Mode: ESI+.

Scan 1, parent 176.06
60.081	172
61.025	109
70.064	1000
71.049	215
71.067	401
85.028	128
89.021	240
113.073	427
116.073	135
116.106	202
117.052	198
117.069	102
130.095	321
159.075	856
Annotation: Reads as inorganic or metal-containing ion. A better scan would help confirm this. Confidence 0.78. tR 1.2 min.

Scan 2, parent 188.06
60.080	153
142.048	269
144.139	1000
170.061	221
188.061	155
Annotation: Reads as inorganic or metal-containing ion. A better scan would help confirm this. Confidence 0.78. tR 1.2 min.

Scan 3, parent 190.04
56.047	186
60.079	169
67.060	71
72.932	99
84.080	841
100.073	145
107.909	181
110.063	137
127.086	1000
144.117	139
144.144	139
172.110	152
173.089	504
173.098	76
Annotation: Reads as inorganic or metal-containing ion. A better scan would help confirm this. Confidence 0.78. tR 1.2 min.

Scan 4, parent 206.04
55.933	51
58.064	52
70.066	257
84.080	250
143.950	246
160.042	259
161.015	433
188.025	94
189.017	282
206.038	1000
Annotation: Reads as inorganic or metal-containing ion. A better scan would help confirm this. Confidence 0.78. tR 1.2 min.

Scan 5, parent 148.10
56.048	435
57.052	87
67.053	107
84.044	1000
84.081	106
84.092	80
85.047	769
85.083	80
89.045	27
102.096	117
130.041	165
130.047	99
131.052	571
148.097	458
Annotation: Reads as inorganic or metal-containing ion. A better scan would help confirm this. Confidence 0.78. tR 1.2 min.

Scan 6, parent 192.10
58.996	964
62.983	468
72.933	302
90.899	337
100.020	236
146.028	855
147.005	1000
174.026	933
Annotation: Reads as inorganic or metal-containing ion. A better scan would help confirm this. Confidence 0.78. tR 1.2 min.

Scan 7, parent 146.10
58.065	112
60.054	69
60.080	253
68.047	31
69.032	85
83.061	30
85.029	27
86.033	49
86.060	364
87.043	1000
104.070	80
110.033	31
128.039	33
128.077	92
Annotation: Reads as inorganic or metal-containing ion. A better scan would help confirm this. Confidence 0.78. tR 1.2 min.

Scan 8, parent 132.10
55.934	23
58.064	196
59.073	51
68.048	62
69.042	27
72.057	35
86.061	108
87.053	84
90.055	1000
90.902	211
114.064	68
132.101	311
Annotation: No confident formula. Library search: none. The spectrum may be mixed. tR 1.2 min.

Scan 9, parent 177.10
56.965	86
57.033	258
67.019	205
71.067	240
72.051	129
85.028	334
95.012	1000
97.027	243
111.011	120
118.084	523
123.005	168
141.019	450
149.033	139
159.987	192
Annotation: Reads as inorganic or metal-containing ion. A better scan would help confirm this. Confidence 0.78. tR 1.2 min.

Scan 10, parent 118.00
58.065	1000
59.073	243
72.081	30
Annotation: Reads as inorganic or metal-containing ion. A better scan would help confirm this. Confidence 0.78. tR 1.2 min.

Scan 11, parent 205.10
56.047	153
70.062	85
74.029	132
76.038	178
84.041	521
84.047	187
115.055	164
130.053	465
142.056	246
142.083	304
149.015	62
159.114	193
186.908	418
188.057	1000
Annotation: Reads as inorganic or metal-containing ion. A better scan would help confirm this. Confidence 0.78. tR 1.2 min.

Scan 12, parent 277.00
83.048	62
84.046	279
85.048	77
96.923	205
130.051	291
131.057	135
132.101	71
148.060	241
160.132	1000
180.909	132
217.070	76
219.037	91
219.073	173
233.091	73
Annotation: Reads as inorganic or metal-containing ion. A better scan would help confirm this. Confidence 0.78. tR 1.2 min.

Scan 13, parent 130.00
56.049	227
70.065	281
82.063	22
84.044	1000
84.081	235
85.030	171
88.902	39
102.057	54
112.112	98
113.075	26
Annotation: Reads as inorganic or metal-containing ion. A better scan would help confirm this. Confidence 0.78. tR 1.2 min.

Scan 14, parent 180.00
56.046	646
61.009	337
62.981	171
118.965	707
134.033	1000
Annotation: Reads as inorganic or metal-containing ion. A better scan would help confirm this. Confidence 0.78. tR 1.2 min.

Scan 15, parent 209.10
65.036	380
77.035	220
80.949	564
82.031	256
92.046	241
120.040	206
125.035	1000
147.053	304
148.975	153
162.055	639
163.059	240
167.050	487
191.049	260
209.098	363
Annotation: Reads as inorganic or metal-containing ion. A better scan would help confirm this. Confidence 0.78. tR 1.2 min.

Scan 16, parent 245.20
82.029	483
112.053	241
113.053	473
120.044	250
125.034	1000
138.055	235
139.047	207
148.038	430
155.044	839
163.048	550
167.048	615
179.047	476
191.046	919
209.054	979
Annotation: Reads as inorganic or metal-containing ion. A better scan would help confirm this. Confidence 0.78. tR 1.2 min.

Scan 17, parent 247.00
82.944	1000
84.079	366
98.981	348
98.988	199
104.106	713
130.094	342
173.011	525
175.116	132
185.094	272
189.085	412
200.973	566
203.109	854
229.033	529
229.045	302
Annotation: Reads as inorganic or metal-containing ion. A better scan would help confirm this. Confidence 0.78. tR 1.2 min.

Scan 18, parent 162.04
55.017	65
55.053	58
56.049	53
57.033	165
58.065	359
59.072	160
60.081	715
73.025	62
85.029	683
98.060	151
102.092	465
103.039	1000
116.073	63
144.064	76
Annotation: No confident formula. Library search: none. tR 1.2 min.

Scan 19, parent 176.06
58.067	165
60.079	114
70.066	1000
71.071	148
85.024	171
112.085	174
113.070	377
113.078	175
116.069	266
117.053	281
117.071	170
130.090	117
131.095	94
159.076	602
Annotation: Reads as inorganic or metal-containing ion. A better scan would help confirm this. Confidence 0.78. tR 1.2 min.

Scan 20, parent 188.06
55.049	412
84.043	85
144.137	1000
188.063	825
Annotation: Reads as inorganic or metal-containing ion. A better scan would help confirm this. Confidence 0.78. tR 1.2 min.

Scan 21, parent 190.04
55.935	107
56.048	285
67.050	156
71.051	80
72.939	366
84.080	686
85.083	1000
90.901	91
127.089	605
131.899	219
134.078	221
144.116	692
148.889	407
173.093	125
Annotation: Reads as inorganic or metal-containing ion. A better scan would help confirm this. Confidence 0.78. tR 1.2 min.

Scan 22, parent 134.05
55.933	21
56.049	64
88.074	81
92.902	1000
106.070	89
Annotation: Reads as inorganic or metal-containing ion. A better scan would help confirm this. Confidence 0.78. tR 1.2 min.

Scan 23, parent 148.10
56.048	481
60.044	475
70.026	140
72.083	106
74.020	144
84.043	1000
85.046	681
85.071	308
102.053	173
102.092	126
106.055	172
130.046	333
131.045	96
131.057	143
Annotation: Reads as inorganic or metal-containing ion. A better scan would help confirm this. Confidence 0.78. tR 1.2 min.

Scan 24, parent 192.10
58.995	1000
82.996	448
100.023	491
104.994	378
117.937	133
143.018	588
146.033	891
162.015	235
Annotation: Reads as inorganic or metal-containing ion. A better scan would help confirm this. Confidence 0.78. tR 1.2 min.

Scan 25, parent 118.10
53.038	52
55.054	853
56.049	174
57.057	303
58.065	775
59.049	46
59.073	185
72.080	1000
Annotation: No confident formula. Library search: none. tR 1.2 min.

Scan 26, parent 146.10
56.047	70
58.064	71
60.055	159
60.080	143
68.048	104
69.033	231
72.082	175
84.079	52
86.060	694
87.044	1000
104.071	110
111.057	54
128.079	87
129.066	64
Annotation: Reads as inorganic or metal-containing ion. A better scan would help confirm this. Confidence 0.78. tR 1.2 min.

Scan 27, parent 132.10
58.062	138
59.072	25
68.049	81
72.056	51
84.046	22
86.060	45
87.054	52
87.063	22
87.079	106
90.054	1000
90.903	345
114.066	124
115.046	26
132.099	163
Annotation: No confident formula. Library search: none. The spectrum may be mixed. tR 1.2 min.

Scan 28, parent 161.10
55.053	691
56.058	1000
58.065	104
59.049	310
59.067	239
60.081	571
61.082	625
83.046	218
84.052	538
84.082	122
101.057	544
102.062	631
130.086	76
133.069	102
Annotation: Reads as inorganic or metal-containing ion. A better scan would help confirm this. Confidence 0.78. The spectrum may be mixed. tR 1.2 min.

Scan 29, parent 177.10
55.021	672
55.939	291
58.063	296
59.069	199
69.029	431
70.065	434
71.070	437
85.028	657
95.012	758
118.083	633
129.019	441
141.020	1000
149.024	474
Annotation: Reads as inorganic or metal-containing ion. A better scan would help confirm this. Confidence 0.78. tR 1.2 min.

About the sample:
Source: Mus musculus
Instrument: ABI Sciex 5600 TripleTOF
Preparation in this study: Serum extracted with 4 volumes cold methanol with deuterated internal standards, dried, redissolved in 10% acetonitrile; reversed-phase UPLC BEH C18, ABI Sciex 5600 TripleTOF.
Material: serum
Treatment: untreated control
Genotype: wild type
This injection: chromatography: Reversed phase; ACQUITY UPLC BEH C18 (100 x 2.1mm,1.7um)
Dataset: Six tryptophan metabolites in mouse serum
